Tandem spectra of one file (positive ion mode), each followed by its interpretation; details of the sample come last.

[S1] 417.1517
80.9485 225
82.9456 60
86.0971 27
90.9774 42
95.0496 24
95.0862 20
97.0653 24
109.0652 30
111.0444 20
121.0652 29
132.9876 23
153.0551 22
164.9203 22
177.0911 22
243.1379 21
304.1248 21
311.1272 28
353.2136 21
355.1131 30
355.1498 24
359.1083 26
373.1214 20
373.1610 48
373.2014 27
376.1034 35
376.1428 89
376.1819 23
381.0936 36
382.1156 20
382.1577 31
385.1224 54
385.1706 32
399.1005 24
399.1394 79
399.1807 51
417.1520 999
Small ions: 153.0551 C8H9O3+, 121.0652 C8H9O+, 111.0444 C6H7O2+, 109.0652 C7H9O+, 97.0653 C6H9O+, 95.0862 C7H11+, 95.0496 C6H7O+, 86.0971 C5H12N+. RT = 1.0 min

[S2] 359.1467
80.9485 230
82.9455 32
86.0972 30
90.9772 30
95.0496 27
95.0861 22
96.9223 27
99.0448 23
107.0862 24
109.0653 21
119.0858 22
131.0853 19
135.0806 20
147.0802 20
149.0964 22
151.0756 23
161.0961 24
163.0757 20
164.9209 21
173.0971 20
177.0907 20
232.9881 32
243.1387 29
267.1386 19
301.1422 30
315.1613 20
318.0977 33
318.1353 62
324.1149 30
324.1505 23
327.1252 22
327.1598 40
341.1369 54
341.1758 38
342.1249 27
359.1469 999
Neutral losses: H2O to 341.1369. Small ions: 149.0964 C10H13O+, 135.0806 C9H11O+, 119.0858 C9H11+, 109.0653 C7H9O+, 107.0862 C8H11+, 99.0448 C5H7O2+, 95.0861 C7H11+, 95.0496 C6H7O+, 86.0972 C5H12N+. RT = 1.0 min

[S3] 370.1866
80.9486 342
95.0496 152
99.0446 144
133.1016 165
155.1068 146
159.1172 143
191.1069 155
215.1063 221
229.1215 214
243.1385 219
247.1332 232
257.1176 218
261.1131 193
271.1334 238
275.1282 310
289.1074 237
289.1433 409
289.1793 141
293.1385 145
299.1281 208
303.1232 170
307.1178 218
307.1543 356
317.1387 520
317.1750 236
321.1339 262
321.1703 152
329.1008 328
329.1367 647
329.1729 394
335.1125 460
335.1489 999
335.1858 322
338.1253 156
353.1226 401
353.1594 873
Reads as calcium adduct ion (CaC17H32NO5+). RT = 1.0 min

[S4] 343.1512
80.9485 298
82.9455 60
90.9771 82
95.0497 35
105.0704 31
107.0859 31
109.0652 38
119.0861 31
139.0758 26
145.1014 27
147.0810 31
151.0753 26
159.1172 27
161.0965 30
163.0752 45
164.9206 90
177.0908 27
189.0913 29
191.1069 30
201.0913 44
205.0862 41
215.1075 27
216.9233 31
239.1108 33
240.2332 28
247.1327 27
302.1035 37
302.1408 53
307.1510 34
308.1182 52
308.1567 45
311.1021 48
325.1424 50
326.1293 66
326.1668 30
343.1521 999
The ion is C18H24NaO5+. This ion alone may not settle the call. RT = 1.0 min

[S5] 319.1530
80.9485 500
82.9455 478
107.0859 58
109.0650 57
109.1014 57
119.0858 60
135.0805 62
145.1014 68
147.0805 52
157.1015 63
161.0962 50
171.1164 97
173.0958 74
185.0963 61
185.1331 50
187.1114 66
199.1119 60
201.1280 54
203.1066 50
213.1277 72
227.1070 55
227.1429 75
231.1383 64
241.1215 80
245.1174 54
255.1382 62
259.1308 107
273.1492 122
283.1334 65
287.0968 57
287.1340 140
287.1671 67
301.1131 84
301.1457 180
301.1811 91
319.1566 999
Best ion formula, uncertain: C18H23O5+. This ion alone may not settle the call. RT = 1.1 min

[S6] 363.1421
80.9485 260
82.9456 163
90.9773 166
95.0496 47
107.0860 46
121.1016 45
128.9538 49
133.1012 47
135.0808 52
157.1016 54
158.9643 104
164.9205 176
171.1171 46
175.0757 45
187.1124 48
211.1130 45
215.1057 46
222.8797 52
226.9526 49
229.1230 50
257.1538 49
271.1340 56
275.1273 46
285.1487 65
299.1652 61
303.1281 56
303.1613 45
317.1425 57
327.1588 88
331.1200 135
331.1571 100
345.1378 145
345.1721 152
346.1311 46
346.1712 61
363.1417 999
Small ions: 171.1171 C13H15+, 157.1016 C12H13+, 135.0808 C9H11O+, 133.1012 C10H13+, 121.1016 C9H13+, 107.0860 C8H11+, 95.0496 C6H7O+. RT = 1.1 min

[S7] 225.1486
80.9485 68
81.0705 66 C6H9+
82.9456 75
85.0290 416 C4H5O2+
95.0861 77 C7H11+
99.0447 107 C5H7O2+
104.9927 92
105.0703 80 C8H9+
107.0859 143 C8H11+
109.0651 96 C7H9O+
109.1016 165 C8H13+
119.0193 191
119.0858 98 C9H11+
121.1014 225 C9H13+
123.0807 143 C8H11O+
123.1170 316 C9H15+
125.0966 79 C8H13O+
137.0962 101 C9H13O+ (C4H8O2 lost)
139.1120 64 C9H15O+ (C4H6O2 lost)
142.0351 284
147.0808 104 C10H11O+ (C3H10O2 lost)
147.1173 77 C11H15+ (C2H6O3 lost)
149.0962 132 C10H13O+ (C3H8O2 lost)
151.0758 124 C9H11O2+ (C4H10O lost)
161.0297 247
164.9206 999
165.0911 174 C10H13O2+ (C3H8O lost)
166.9156 147
167.1066 149 C10H15O2+ (C3H6O lost)
179.0401 124
179.1067 86 C11H15O2+ (C2H6O lost)
189.1274 94 C13H17O+ (2 H2O lost)
193.0837 75
207.1015 77
207.1378 452 C13H19O2+ (H2O lost)
225.1494 371 precursor
The ion is C13H21O3+. RT = 1.1 min

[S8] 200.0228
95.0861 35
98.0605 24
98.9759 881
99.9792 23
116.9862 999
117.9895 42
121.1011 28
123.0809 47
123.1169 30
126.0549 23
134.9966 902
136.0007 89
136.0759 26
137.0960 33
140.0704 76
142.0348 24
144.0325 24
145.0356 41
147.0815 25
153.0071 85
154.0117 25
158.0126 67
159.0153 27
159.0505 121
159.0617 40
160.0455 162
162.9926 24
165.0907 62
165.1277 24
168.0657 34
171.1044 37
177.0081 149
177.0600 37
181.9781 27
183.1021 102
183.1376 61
Reads as calcium adduct ion (CaC6H10NO4+). RT = 1.3 min

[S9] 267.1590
95.0497 26
107.0858 36 C8H11+
109.0651 35 C7H9O+
109.1014 33 C8H13+
119.0858 30
121.0646 25
123.0806 52 C8H11O+
133.1012 35 C10H13+
147.0805 27
147.1171 26
149.0960 29
151.0753 805 C9H11O2+
161.0963 41 C11H13O+
161.1322 27
165.0908 38 C10H13O2+
171.1172 36 C13H15+ (C2H8O4 lost)
175.1118 31
179.1065 25
181.0856 47 C10H13O3+ (C5H10O lost)
183.1014 28
185.1323 32 C14H17+ (CH6O4 lost)
189.0910 26
189.1275 242 C13H17O+ (C2H6O3 lost)
193.0859 504 C11H13O3+ (C4H10O lost)
193.1215 25
203.1435 38 C14H19O+ (CH2O2 + H2O lost)
207.1011 30
207.1383 83 C13H19O2+ (C2H4O2 lost)
209.1180 28
211.0964 287 C11H15O4+ (C4H8 lost)
217.1223 29
231.1382 73 C15H19O2+ (2 H2O lost)
232.1422 39
235.1325 46
249.1483 486
267.1589 999 precursor
Likely formula C15H22O4 ([M+H]+, ion C15H23O4+). RT = 8.6 min

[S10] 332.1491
91.0547 22
105.0339 99 C7H5O+ benzoyl
149.0598 999 C9H9O2+
223.0637 459
225.0429 256
227.0221 53
299.0616 137
[M+NH4]+ of C18H18O5, probably Diethylene glycol dibenzoate, O=C(OCCOCCOC(=O)c1ccccc1)c1ccccc1. Class: Benzene and substituted derivatives. RT = 11.8 min.
Possible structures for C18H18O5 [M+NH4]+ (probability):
- Diethylene glycol dibenzoate, O=C(OCCOCCOC(=O)c1ccccc1)c1ccccc1: 0.86
- something else: 0.14

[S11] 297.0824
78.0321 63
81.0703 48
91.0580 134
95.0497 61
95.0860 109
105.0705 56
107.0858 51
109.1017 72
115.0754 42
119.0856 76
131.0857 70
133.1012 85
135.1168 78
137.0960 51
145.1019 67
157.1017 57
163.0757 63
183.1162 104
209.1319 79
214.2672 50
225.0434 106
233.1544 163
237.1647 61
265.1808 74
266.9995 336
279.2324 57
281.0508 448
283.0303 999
Likely metal adduct ion. RT = 12.1 min

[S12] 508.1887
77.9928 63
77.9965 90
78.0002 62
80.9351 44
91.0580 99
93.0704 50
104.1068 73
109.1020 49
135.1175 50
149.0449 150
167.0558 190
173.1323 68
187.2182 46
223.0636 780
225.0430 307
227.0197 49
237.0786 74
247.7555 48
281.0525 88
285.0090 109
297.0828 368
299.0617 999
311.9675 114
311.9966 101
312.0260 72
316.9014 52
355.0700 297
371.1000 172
Likely siloxane background ion. RT = 12.6 min

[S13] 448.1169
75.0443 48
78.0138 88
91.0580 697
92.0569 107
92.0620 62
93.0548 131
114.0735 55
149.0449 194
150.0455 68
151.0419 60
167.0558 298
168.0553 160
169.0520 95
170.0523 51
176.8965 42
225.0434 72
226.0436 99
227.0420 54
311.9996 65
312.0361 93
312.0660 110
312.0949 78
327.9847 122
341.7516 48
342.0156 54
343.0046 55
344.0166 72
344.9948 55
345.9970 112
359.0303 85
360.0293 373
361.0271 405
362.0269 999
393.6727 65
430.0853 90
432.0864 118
Likely metal adduct ion. RT = 13.2 min

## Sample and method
Source given for the study: environmental samples
Instrument: Q Exactive
Preparation in this study: Solid-phase extracted (PPL) seawater DOM; native spray infusion with or without metal mix (Fe) addition; Q Exactive.
Setting: California Current Ecosystem surface seawater
Method: native electrospray, Q Exactive
Treatment: no metal added
Material: surface seawater DOM (PPL extract)
Dataset: CCE 2017 Functional Metabolomics II (Native Spray - Metal Addition)
